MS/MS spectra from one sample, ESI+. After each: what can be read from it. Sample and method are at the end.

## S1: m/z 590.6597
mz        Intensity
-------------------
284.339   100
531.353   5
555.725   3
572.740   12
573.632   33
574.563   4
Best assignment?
Best ion formula, uncertain: C41H84N+. RT 76.0 min.

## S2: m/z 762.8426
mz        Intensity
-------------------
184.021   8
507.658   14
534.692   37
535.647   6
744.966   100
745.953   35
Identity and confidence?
Best ion formula, uncertain: C52H108NO+. This scan alone may not settle the call. RT 72.2 min.

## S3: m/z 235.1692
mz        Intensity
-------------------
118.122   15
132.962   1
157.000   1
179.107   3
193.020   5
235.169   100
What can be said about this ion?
Neutral losses: C4H8 to 179.107. RT 78.3 min.

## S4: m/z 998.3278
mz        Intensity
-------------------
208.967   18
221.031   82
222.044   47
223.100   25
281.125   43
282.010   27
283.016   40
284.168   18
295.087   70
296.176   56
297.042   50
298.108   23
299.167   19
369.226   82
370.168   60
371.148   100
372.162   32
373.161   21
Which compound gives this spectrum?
Reads as siloxane background ion. This scan alone may not settle the call. (p = 0.93). RT 68.1 min.

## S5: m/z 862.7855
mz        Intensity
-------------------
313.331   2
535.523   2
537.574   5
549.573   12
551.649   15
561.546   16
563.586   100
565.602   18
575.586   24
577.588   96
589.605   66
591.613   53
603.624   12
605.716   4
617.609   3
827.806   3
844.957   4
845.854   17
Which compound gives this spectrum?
Best ion formula, uncertain: C54H104NO6+. RT 71.0 min.

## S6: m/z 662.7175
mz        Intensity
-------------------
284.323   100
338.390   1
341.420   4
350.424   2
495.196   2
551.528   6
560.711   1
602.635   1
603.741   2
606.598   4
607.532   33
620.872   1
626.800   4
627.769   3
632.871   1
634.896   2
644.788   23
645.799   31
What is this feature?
Reads as inorganic or metal-containing ion. (p = 0.65). RT 70.7 min.

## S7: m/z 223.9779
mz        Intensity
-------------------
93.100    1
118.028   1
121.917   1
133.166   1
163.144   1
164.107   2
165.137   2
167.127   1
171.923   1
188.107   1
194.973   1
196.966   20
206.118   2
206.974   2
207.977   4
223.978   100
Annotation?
Reads as inorganic or metal-containing ion. (p = 0.80). RT 79.9 min.

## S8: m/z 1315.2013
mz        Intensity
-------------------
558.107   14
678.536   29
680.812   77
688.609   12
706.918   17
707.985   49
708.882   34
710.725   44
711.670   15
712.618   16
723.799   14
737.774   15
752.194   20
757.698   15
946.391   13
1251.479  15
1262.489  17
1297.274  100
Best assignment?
Best ion formula, uncertain: C90H156NO4+. Another ion of the same compound would help confirm this. Some main peaks are unassigned, so the spectrum may be mixed. RT 72.6 min.

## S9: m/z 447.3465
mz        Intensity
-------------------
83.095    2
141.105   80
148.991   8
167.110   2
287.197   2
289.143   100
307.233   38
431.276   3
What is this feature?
Best ion formula, uncertain: C28H47O4+. Some main peaks are unassigned, so the spectrum may be mixed. RT 70.7 min.

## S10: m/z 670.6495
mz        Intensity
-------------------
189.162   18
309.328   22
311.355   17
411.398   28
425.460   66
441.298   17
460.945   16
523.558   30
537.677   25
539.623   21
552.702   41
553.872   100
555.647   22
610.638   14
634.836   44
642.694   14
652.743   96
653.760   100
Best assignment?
Best ion formula, uncertain: C45H84NO2+. This scan alone may not settle the call. Some main peaks are unassigned, so the spectrum may be mixed. RT 74.2 min.

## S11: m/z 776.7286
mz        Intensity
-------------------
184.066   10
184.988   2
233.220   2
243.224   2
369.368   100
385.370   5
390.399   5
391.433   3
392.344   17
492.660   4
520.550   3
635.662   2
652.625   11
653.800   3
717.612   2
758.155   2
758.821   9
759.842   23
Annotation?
Best ion formula, uncertain: C53H94NO2+. This scan alone may not settle the call. Some main peaks are unassigned, so the spectrum may be mixed. RT 75.0 min.

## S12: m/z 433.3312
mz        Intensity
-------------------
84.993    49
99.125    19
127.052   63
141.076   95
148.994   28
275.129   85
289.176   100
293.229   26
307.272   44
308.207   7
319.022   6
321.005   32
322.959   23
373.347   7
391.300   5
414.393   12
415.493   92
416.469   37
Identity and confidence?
Best ion formula, uncertain: C27H45O4+. This scan alone may not settle the call. Some main peaks are unassigned, so the spectrum may be mixed. RT 75.3 min.

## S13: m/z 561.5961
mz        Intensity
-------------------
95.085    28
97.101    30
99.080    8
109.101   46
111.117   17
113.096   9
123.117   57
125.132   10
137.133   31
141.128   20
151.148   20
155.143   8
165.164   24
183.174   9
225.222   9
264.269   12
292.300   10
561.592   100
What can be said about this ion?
Tentative formulas, best first: C39H77O+ 0.74. Top candidate: [M+H]+ of C39H76O. Under C39H77O+: fragments: 225.222 C15H29O+, 183.174 C12H23O+, 165.164 C12H21+, 155.143 C10H19O+, 151.148 C11H19+, 141.128 C9H17O+, 137.133 C10H17+, 125.132 C9H17+, 123.117 C9H15+, 113.096 C7H13O+, 111.117 C8H15+, 109.101 C8H13+, 99.080 C6H11O+, 97.101 C7H13+, 95.085 C7H11+. RT 68.4 min.

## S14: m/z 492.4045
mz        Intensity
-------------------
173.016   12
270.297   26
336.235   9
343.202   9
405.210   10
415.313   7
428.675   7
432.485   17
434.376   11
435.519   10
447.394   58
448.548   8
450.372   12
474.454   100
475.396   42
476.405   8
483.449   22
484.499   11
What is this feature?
Best ion formula, uncertain: C30H54NO4+. Some main peaks are unassigned, so the spectrum may be mixed. RT 76.1 min.

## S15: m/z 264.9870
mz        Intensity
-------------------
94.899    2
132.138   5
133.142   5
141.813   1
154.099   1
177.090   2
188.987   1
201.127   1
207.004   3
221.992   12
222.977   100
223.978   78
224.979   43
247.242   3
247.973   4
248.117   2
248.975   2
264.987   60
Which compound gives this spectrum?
Neutral losses: C2H2O to 222.977. RT 77.1 min.

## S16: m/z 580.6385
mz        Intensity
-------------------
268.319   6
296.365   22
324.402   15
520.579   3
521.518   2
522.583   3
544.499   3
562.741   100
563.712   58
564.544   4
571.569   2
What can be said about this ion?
Reads as inorganic or metal-containing ion. (p = 0.80). RT 78.1 min.

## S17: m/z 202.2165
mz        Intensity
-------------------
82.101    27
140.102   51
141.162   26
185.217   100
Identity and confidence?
Best ion formula, uncertain: C12H28NO+. Some main peaks are unassigned, so the spectrum may be mixed. RT 73.6 min.

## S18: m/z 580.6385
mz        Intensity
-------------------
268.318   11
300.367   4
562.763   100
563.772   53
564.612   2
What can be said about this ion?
Reads as inorganic or metal-containing ion. This scan alone may not settle the call. (p = 0.78). RT 74.9 min.

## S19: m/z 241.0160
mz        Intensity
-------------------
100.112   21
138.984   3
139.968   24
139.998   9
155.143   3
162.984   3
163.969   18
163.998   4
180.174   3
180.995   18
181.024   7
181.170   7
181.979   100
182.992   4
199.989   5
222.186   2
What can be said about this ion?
Likely calcium adduct ion: CaC4H13N2O5S+. (p = 0.69). RT 78.5 min.

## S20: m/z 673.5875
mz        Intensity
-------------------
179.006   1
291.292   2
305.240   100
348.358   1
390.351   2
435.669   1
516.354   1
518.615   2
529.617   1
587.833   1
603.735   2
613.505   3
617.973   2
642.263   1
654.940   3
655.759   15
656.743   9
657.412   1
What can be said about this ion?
Composition C45H78NaO2+; not identified further. This scan alone may not settle the call. Some main peaks are unassigned, so the spectrum may be mixed. RT 73.4 min.

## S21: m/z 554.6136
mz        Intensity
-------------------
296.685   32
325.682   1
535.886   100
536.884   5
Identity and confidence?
Reads as inorganic or metal-containing ion. (p = 0.65). RT 69.0 min.

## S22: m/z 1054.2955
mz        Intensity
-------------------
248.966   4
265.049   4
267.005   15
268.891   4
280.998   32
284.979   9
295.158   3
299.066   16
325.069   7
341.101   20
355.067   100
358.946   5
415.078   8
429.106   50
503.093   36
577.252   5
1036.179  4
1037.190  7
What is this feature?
Reads as siloxane background ion. This scan alone may not settle the call. (p = 0.93). RT 68.2 min.

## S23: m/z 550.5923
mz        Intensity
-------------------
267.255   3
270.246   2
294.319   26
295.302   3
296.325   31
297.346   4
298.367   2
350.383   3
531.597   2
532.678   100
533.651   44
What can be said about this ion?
Reads as inorganic or metal-containing ion. (p = 0.80). RT 68.5 min.

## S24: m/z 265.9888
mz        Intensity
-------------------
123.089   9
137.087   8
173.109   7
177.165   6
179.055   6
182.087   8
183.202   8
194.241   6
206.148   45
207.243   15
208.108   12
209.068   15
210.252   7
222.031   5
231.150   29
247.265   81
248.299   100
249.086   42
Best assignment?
Reads as inorganic or metal-containing ion. This scan alone may not settle the call. (p = 0.78). RT 80.2 min.

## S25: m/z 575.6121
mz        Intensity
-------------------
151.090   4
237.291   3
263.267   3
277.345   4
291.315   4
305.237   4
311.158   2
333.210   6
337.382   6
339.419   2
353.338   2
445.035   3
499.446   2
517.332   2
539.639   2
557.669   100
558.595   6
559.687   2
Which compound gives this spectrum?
Composition C40H79O+; not identified further. This scan alone may not settle the call. Some main peaks are unassigned, so the spectrum may be mixed. RT 72.4 min.

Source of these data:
Sample origin: Homo sapiens
Mass spectrometer: LTQ Orbitrap Velos
Study design: Primary human lung fibroblasts were infected with recombinant MERS coronavirus (icMERS-CoV) or mock-infected, and cells were collected over a 0 to 48 h time course for lipidomics. The design compares infected with time-matched mock cells, with five replicates per condition.
Run details: material: primary lung fibroblasts; method: lipidomics LC-MS/MS, positive mode, HSS T3, LTQ Orbitrap Velos; treatment: mock infection (no virus); time: 24 h
Project: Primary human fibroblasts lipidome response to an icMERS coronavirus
